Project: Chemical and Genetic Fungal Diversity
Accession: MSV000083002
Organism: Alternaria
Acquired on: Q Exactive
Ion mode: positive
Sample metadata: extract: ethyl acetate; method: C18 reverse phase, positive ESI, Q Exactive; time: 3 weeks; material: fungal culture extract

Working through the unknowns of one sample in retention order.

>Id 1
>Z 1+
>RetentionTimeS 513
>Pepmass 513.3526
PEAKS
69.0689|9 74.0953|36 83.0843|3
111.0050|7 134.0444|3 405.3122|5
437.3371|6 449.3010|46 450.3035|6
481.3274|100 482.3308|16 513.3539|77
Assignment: Best ion formula, uncertain: C30H50NaO5+. This ion alone may not settle the call.
Peak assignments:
- 513.3539: C30H50NaO5+ precursor
- 481.3274: C29H46NaO4+ (CH4O lost)
- 437.3371: C28H46NaO2+ (C2H4O3 lost)
- 405.3122: C27H42NaO+
- 111.0050: C3H4NaO3+
- 69.0689: C5H9+

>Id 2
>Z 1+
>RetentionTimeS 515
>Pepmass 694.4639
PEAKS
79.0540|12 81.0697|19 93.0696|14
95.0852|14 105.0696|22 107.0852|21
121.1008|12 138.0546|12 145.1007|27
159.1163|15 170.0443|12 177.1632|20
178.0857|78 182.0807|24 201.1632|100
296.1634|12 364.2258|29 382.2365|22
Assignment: By mass alone: 170.0443 C7H8NO4+, 159.1163 C12H15+, 145.1007 C11H13+, 138.0546 C7H8NO2+, 107.0852 C8H11+, 105.0696 C8H9+, 95.0852 C7H11+, 93.0696 C7H9+, 81.0697 C6H9+, 79.0540 C6H7+. Formula candidates: C42H64NO7+ 0.14.

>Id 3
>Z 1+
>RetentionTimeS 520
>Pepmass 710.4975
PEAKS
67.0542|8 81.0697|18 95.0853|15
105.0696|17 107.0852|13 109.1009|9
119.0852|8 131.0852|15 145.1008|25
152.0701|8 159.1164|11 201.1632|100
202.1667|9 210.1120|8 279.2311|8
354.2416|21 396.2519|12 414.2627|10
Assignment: Formula candidates: C43H68NO7+ 0.71. Under C43H68NO7+: peaks explained: 414.2627 C25H36NO4+, 396.2519 C25H34NO3+, 354.2416 C23H32NO2+, 279.2311 C18H31O2+, 210.1120 C11H16NO3+, 201.1632 C15H21+, 159.1164 C12H15+, 152.0701 C8H10NO2+, 145.1008 C11H13+, 131.0852 C10H11+, 119.0852 C9H11+, 109.1009 C8H13+, 107.0852 C8H11+, 105.0696 C8H9+, 95.0853 C7H11+, 81.0697 C6H9+, 67.0542 C5H7+.

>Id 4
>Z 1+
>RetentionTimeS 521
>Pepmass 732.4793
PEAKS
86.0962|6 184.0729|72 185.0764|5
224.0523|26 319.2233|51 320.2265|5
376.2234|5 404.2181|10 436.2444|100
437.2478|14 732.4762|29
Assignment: A weak lead: PC 30:3;O2, C38H70NO10P, [M+H]+.
Peak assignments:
- 732.4762: C38H71NO10P+ precursor
- 436.2444: C20H39NO7P+
- 404.2181: C19H35NO6P+
- 376.2234: C18H35NO5P+
- 184.0729: C5H15NO4P+
- 86.0962: C5H12N+

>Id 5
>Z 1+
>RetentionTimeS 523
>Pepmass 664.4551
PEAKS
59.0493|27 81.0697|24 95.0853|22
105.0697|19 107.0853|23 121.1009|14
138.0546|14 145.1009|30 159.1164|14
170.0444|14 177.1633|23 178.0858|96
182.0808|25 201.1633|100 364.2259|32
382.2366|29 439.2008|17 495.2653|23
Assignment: [M+H]+ of C42H63O4P; best candidate, uncertain: Tris(2,4-di-tert-butylphenyl)phosphate, CC(C)(C)c1ccc(OP(=O)(Oc2ccc(C(C)(C)C)cc2C(C)(C)C)Oc2ccc(C(C)(C)C)cc2C(C)(C)C)c(C(C)(C)C)c1. What was isolated is the M+1 isotope of that ion.

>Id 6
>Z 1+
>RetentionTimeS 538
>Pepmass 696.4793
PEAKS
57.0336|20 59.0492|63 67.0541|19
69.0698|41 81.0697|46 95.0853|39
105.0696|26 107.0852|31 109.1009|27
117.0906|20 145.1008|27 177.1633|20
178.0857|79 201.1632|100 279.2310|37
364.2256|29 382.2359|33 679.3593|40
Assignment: By mass alone: 145.1008 C11H13+, 117.0906 C6H13O2+, 109.1009 C8H13+, 107.0852 C8H11+, 105.0696 C8H9+, 95.0853 C7H11+, 81.0697 C6H9+, 69.0698 C5H9+, 67.0541 C5H7+, 59.0492 C3H7O+, 57.0336 C3H5O+. Formula candidates: C35H71NO10P+ 0.48.

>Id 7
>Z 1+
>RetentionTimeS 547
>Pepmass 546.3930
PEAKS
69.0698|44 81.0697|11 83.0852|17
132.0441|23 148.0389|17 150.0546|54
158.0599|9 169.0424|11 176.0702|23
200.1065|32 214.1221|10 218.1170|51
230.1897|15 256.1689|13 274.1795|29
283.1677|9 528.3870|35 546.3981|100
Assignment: Formula candidates: C36H52NO3+ 0.60. Under C36H52NO3+: assigned ions: 283.1677 C19H23O2+, 274.1795 C17H24NO2+, 256.1689 C17H22NO+, 230.1897 C16H24N+, 218.1170 C13H16NO2+, 214.1221 C14H16NO+, 200.1065 C13H14NO+, 176.0702 C10H10NO2+, 158.0599 C10H8NO+, 150.0546 C8H8NO2+, 148.0389 C8H6NO2+, 132.0441 C8H6NO+, 83.0852 C6H11+, 81.0697 C6H9+, 69.0698 C5H9+.

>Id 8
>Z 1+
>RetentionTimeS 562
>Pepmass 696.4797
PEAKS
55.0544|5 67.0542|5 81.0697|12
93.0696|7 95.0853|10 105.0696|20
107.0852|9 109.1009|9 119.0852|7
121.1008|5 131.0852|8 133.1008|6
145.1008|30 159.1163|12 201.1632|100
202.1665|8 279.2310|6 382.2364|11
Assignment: Ion C37H66N3O9+, likely [M+H]+ of C37H65N3O9; structure open. This ion alone may not settle the call.
Peak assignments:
- 382.2364: C24H32NO3+
- 279.2310: C18H31O2+
- 201.1632: C15H21+
- 159.1163: C12H15+
- 145.1008: C11H13+
- 133.1008: C10H13+
- 131.0852: C10H11+
- 119.0852: C9H11+
- 109.1009: C8H13+
- 107.0852: C8H11+
- 105.0696: C8H9+
- 95.0853: C7H11+
- 93.0696: C7H9+
- 81.0697: C6H9+
- 67.0542: C5H7+
- 55.0544: C4H7+

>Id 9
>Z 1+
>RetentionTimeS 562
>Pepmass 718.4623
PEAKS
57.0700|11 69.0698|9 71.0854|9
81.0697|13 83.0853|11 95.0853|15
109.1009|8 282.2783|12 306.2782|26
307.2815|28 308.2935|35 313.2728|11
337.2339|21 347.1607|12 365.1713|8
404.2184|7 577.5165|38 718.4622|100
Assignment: Ion C37H65N3NaO9+, likely [M+Na]+ of C37H65N3O9; structure open.
Peak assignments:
- 718.4622: C37H65N3NaO9+ precursor
- 404.2184: C23H32O6+•
- 337.2339: C18H34NaO4+
- 313.2728: C19H37O3+
- 308.2935: C20H38NO+
- 306.2782: C20H36NO+
- 282.2783: C18H36NO+
- 109.1009: C8H13+
- 95.0853: C7H11+
- 83.0853: C6H11+
- 81.0697: C6H9+
- 71.0854: C5H11+
- 69.0698: C5H9+
- 57.0700: C4H9+

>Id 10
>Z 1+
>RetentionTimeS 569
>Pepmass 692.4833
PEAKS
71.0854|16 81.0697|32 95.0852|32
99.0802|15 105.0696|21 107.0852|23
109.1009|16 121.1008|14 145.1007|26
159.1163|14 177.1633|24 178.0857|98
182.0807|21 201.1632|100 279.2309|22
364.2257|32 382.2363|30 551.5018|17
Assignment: Formula candidates: C36H71NO9P+ 0.77. Top candidate: [M+H]+ of C36H70NO9P. Under C36H71NO9P+: fragment formulas: 551.5018 C35H67O4+, 364.2257 C24H30NO2+, 279.2309 C18H31O2+, 201.1632 C15H21+, 182.0807 C9H12NO3+, 178.0857 C10H12NO2+, 177.1633 C13H21+, 159.1163 C12H15+, 145.1007 C11H13+, 109.1009 C8H13+, 107.0852 C8H11+, 105.0696 C8H9+, 99.0802 C6H11O+, 95.0852 C7H11+, 81.0697 C6H9+, 71.0854 C5H11+.

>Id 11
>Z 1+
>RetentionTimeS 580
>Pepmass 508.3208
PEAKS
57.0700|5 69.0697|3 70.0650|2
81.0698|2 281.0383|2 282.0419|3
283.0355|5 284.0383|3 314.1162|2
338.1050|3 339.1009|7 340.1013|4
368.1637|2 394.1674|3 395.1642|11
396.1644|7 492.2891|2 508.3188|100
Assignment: By mass alone: 81.0698 C6H9+, 70.0650 C4H8N+, 69.0697 C5H9+, 57.0700 C4H9+.

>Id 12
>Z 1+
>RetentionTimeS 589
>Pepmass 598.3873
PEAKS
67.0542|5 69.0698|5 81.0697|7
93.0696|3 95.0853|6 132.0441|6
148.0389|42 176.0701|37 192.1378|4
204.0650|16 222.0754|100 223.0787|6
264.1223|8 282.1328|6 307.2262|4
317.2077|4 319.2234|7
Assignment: By mass alone: 95.0853 C7H11+, 81.0697 C6H9+, 67.0542 C5H7+.

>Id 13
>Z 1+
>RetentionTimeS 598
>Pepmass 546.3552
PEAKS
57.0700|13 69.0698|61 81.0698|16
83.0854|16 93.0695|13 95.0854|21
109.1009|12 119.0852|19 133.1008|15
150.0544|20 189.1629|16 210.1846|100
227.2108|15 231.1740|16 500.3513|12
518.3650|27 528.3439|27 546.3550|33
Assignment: Mass differences fit H2O to 528.3439, CH2O2 to 500.3513. Formula candidates: C35H48NO4+ 0.84. Under C35H48NO4+: main product ions: 528.3439 C35H46NO3+, 500.3513 C34H46NO2+, 231.1740 C16H23O+, 210.1846 C13H24NO+, 189.1629 C14H21+, 150.0544 C8H8NO2+, 133.1008 C10H13+, 119.0852 C9H11+, 109.1009 C8H13+, 95.0854 C7H11+, 93.0695 C7H9+, 83.0854 C6H11+, 81.0698 C6H9+, 69.0698 C5H9+, 57.0700 C4H9+.

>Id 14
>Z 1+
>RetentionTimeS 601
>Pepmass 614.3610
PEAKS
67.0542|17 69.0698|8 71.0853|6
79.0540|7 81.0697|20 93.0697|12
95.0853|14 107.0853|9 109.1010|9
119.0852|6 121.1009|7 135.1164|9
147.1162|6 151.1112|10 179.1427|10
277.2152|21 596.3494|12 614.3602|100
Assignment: Mass differences fit H2O to 596.3494. By mass alone: 151.1112 C10H15O+, 147.1162 C11H15+, 135.1164 C10H15+, 119.0852 C9H11+, 109.1010 C8H13+, 107.0853 C8H11+, 95.0853 C7H11+, 93.0697 C7H9+, 81.0697 C6H9+, 79.0540 C6H7+, 71.0853 C5H11+, 69.0698 C5H9+, 67.0542 C5H7+. Formula candidates: C30H52N3O10+ 0.48; C42H48NO3+ 0.47.

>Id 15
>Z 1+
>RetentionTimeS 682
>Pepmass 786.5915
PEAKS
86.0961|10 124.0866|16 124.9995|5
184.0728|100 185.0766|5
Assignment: By mass alone: 124.0866 C6H10N3+, 86.0961 C5H12N+.

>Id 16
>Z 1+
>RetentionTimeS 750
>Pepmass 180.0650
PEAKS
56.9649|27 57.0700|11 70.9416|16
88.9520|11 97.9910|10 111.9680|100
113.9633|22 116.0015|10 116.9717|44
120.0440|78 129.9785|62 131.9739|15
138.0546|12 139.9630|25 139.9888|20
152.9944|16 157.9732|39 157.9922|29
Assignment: Ion C9H10NO3+, likely [M+H]+ of C9H9NO3; structure open. Some main peaks are unassigned, so the spectrum may be mixed.
